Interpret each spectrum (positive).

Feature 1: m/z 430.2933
[214.107, 100](C10H16NO4+) [412.285, 83](C26H38NO3+) [390.071, 31]
[170.118, 29](C9H16NO2+ (piece *c1c(O)c(C(C)CC)n(C)c1O)) [182.118, 24](C10H16NO2+) [394.274, 17](C26H36NO2+)
[413.287, 16] [430.297, 14](C26H40NO4+ precursor) [358.238, 11](C22H32NO3+ (piece *C1C=CC2CC(C)CC(C)C2C1C(=O)c1c(O)c(C(C)CC)n(C)c1O))
[161.132, 11](C12H17+) [340.227, 10](C22H30NO2+) [129.055, 9](C6H9O3+)
[213.164, 8](C16H21+) [123.044, 7](C7H7O2+) [163.148, 7](C12H19+)
[196.097, 7](C10H14NO3+ (piece *C(=O)c1c(O)c(C(C)CC)n(C)c1O)) [316.227, 7](C20H30NO2+) [105.070, 7](C8H9+)
[145.101, 7](C11H13+) [374.055, 7] [215.111, 6]
[119.086, 6](C9H11+) [388.285, 6](C24H38NO3+) [225.164, 6](C17H21+)
[334.009, 6] [196.133, 6](C11H18NO2+) [95.049, 6](C6H7O+)
[415.094, 5] [155.070, 5](C8H11O3+) [384.290, 5](C25H38NO2+)
[81.070, 5](C6H9+) [272.080, 5] [231.175, 5](C16H23O+)
[235.133, 5](C14H19O3+) [107.086, 5](C8H11+) [217.195, 5](C16H25+)
Result: [M+H]+ of C26H39NO4, probably CCC(C)c1c(O)c(C(=O)C2C3C(C)CC(C)CC3C=CC2C2(C)OC2C)c(O)n1C. (p = 0.73). RT = 335 s.
Structure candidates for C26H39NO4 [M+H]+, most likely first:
  CCC(C)c1c(O)c(C(=O)C2C3C(C)CC(C)CC3C=CC2C2(C)OC2C)c(O)n1C 73%
  C=C(C(C)O)C1C=CC2CC(C)CC(C)C2C1C(O)=C1C(=O)C(C(C)CC)N(C)C1=O 8%
  CC1=CC2CC(C)CC(C)C2C(C(=O)C2=C(O)C(C(C)C)N(C)C2=O)C1C1(C)OC1C 3%
  not listed 16%

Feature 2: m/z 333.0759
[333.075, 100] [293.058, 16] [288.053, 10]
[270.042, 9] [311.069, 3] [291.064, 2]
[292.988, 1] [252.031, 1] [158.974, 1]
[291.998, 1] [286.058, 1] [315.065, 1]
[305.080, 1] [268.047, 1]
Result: Composition C20H13O5+; not identified further. A better scan would help confirm this. RT = 336 s

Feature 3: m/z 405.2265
[125.096, 100](C8H13O+) [405.225, 92](C23H33O6+ precursor) [185.117, 62](C10H17O3+)
[107.086, 52](C8H11+) [327.195, 38](C21H27O3+) [147.117, 32](C11H15+)
[141.055, 30](C7H9O3+) [187.148, 28](C14H19+) [221.117, 26](C13H17O3+)
[123.044, 25](C7H7O2+) [177.091, 24](C11H13O2+) [363.064, 21]
[145.101, 20](C11H13+) [345.206, 20](C21H29O4+) [121.101, 19](C9H13+)
[95.049, 19](C6H7O+) [109.101, 19](C8H13+) [93.070, 19](C7H9+)
[309.185, 19](C21H25O2+) [81.070, 18](C6H9+) [223.096, 18](C12H15O4+)
[387.216, 17](C23H31O5+) [119.086, 15](C9H11+) [111.081, 15](C7H11O+)
[171.102, 14](C9H15O3+) [259.133, 14](C16H19O3+) [235.132, 13](C14H19O3+)
[195.102, 13](C11H15O3+) [95.086, 11](C7H11+) [203.107, 11](C13H15O2+)
[169.050, 11](C8H9O4+) [105.070, 11](C8H9+) [179.070, 10](C10H11O3+)
[291.174, 9](C21H23O+) [133.101, 9](C10H13+) [131.085, 9](C10H11+)
Result: Tentative composition C23H33O6+. (p = 0.78). RT = 337 s

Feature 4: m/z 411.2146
[411.214, 100](C23H32NaO5+ precursor) [371.183, 65](C20H28NaO5+) [257.151, 41](C15H22NaO2+)
[177.052, 22](C8H10NaO3+) [217.120, 22](C12H18NaO2+) [214.107, 11]
[182.118, 8] [207.063, 7](C9H12NaO4+) [109.065, 6](C7H9O+)
[258.154, 4] [394.274, 4] [339.157, 4](C19H24NaO4+)
Result: Tentative composition C23H32NaO5+. A better scan would help confirm this. (p = 0.71). RT = 338 s

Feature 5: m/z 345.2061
[224.001, 100] [327.195, 83](C21H27O3+) [345.206, 79](C21H29O4+ precursor)
[147.117, 72](C11H15+) [123.044, 63](C7H7O2+) [145.101, 62](C11H13+)
[109.065, 51](C7H9O+) [141.055, 48](C7H9O3+) [187.148, 41](C14H19+)
[95.049, 41](C6H7O+) [309.185, 39](C21H25O2+) [287.164, 36](C18H23O3+)
[81.070, 32](C6H9+) [159.117, 30](C12H15+) [121.101, 25](C9H13+)
[107.086, 23](C8H11+) [308.022, 21] [235.132, 21]
[221.116, 20] [105.070, 19](C8H9+) [203.107, 19](C13H15O2+)
[291.174, 18](C21H23O+) [97.065, 17](C6H9O+) [205.159, 17](C14H21O+)
[203.143, 16](C14H19O+) [281.190, 16](C20H25O+) [185.133, 16](C14H17+)
[175.112, 15](C12H15O+) [181.990, 15] [119.086, 15](C9H11+)
[95.086, 15](C7H11+) [243.138, 14](C16H19O2+) [261.149, 13](C16H21O3+)
[157.101, 13](C12H13+) [328.199, 12] [215.143, 12](C15H19O+)
Result: Composition C21H29O4+; not identified further. (p = 1.00). RT = 339 s

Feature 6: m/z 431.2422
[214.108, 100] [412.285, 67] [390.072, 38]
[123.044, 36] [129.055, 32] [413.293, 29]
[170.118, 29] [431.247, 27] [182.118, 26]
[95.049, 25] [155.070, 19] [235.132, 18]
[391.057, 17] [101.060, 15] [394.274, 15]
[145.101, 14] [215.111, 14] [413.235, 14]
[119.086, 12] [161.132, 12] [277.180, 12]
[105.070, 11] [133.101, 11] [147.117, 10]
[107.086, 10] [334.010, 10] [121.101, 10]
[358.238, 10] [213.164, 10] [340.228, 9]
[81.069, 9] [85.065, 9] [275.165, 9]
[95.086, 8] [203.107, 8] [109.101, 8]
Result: Composition C25H35O6+; not identified further. This ion alone may not settle the call. Much of the strong signal is not assigned to this ion. RT = 339 s

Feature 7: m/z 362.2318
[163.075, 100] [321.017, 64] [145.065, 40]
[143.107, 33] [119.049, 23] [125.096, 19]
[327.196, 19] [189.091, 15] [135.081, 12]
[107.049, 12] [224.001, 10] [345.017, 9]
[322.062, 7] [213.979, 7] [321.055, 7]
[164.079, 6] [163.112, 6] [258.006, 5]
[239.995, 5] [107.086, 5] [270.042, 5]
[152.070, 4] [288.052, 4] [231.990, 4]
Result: Mass differences fit H2O + NH3 to 327.196. Fragments with one fitting formula: 163.112 C11H15O+, 143.107 C8H15O2+, 135.081 C9H11O+, 125.096 C8H13O+, 107.086 C8H11+, 107.049 C7H7O+. RT = 340 s

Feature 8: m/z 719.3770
[371.182, 100](C20H28NaO5+) [217.120, 30](C12H18NaO2+) [372.186, 23]
[370.207, 18] [177.052, 18](C8H10NaO3+) [369.204, 17](C21H30NaO4+)
[448.129, 10] [392.066, 10] [215.141, 8](C13H20NaO+)
[216.144, 5] [218.123, 5] [449.133, 5]
Result: Tentative composition C40H56NaO10+. (p = 0.72). RT = 341 s

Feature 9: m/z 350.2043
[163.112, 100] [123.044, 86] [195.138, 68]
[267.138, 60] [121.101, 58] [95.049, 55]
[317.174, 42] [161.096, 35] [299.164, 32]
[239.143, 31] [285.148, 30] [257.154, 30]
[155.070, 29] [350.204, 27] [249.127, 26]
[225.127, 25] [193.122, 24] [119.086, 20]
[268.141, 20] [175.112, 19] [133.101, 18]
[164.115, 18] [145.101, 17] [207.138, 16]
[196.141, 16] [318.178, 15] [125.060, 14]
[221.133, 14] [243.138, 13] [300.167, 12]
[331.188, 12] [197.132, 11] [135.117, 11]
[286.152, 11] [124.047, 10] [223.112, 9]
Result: Fragments with one fitting formula: 163.112 C11H15O+, 155.070 C8H11O3+, 145.101 C11H13+, 135.117 C10H15+, 133.101 C10H13+, 125.060 C7H9O2+, 123.044 C7H7O2+, 121.101 C9H13+, 119.086 C9H11+, 95.049 C6H7O+. RT = 342 s

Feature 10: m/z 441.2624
[287.162, 100](C16H24NaO3+) [181.086, 37](C10H13O3+) [217.159, 36](C15H21O+)
[423.253, 36] [135.081, 21](C9H11O+) [195.102, 19](C11H15O3+)
[227.143, 11](C16H19O+) [288.165, 11] [405.242, 10]
[267.174, 10](C19H23O+) [381.204, 9](C22H30NaO4+) [97.065, 9](C6H9O+)
[199.148, 8](C15H19+) [243.174, 8](C17H23O+) [105.070, 7](C8H9+)
[179.107, 7](C11H15O2+) [424.257, 6] [99.044, 6](C5H7O2+)
[121.065, 6](C8H9O+) [109.065, 6](C7H9O+) [149.096, 5](C10H13O+)
[83.049, 5](C5H7O+) [297.221, 4](C21H29O+) [121.101, 4](C9H13+)
[107.085, 4](C8H11+) [209.132, 4](C16H17+)
Result: C25H38NaO5+; most likely C25H38O5 as [M+Na]+. No structure assigned. A better scan would help confirm this. (p = 0.84). RT = 342 s

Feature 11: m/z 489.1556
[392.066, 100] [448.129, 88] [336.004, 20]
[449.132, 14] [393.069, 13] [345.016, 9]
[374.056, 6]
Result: Unassigned. RT = 343 s

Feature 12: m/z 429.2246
[429.224, 100](C23H34NaO6+ precursor) [289.177, 27](C16H26NaO3+) [214.107, 5]
[412.285, 4] [290.181, 3] [170.118, 1]
[182.118, 1]
Result: C23H34NaO6+; most likely C23H34O6 as [M+Na]+. No structure assigned. (p = 0.78). RT = 343 s

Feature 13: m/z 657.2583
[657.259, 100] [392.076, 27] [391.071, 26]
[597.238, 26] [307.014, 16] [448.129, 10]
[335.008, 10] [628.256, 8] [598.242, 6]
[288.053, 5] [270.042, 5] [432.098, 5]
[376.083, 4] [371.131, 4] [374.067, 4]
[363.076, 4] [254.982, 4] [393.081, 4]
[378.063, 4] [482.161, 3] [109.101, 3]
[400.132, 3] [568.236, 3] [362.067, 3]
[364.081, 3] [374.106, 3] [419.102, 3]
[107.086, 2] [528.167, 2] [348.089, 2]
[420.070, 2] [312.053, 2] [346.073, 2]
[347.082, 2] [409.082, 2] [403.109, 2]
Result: Mass differences fit C2H4O2 to 597.238. Fragments with one fitting formula: 109.101 C8H13+, 107.086 C8H11+. RT = 344 s

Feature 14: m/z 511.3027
[511.306, 100](C29H44NaO6+ precursor) [441.224, 9](C24H34NaO6+) [273.110, 5](C14H18NaO4+)
[453.261, 5](C26H38NaO5+) [442.230, 1] [403.210, 1]
[177.090, 1] [385.200, 1] [207.100, 1](C10H16NaO3+)
[454.266, 1]
Result: C29H44NaO6+; most likely C29H44O6 as [M+Na]+. No structure assigned. (p = 0.84). RT = 344 s

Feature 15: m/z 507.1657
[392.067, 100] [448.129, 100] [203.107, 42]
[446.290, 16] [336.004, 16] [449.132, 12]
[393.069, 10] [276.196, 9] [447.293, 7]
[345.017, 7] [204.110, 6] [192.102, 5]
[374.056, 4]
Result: No confident match or formula. RT = 346 s

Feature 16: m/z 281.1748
[226.951, 100] [240.967, 76] [161.132, 76](C12H17+)
[203.143, 60](C14H19O+) [212.972, 59] [119.086, 44](C9H11+)
[221.154, 43](C14H21O2+) [105.070, 36](C8H9+) [147.080, 33](C10H11O+)
[185.133, 33](C14H17+) [93.070, 31](C7H9+) [235.988, 31]
[230.982, 30] [133.101, 24](C10H13+) [81.070, 23](C6H9+)
[107.086, 22](C8H11+) [175.148, 20](C13H19+) [79.054, 18](C6H7+)
[263.164, 18](C16H23O3+) [159.117, 17](C12H15+) [95.086, 17](C7H11+)
[91.054, 16](C7H7+) [121.065, 16](C8H9O+) [161.096, 14](C11H13O+)
[258.978, 14] [135.080, 14](C9H11O+) [67.054, 12](C5H7+)
[121.101, 12](C9H13+) [175.112, 11](C12H15O+) [143.086, 11](C11H11+)
[214.988, 11] [117.070, 10](C9H9+) [147.117, 10](C11H15+)
[196.977, 10] [129.070, 9](C10H9+) [131.086, 8](C10H11+)
Result: C16H25O4+; most likely C16H24O4 as [M+H]+. No structure assigned. (p = 0.90). RT = 347 s

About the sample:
Instrument: Q Exactive
Sample: material: altertoxin II; extract: ethyl acetate; run type: standard; method: C18 reverse phase, positive ESI, Q Exactive
Title: Chemical and Genetic Fungal Diversity
